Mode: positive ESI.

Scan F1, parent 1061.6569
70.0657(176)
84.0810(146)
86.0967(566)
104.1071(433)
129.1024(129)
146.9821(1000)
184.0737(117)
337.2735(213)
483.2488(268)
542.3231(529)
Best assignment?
Likely the lipid LPC 18:2 (C26H50NO7P, [2M+Na]+). Another ion of the same compound would help confirm this. tR 359 s.
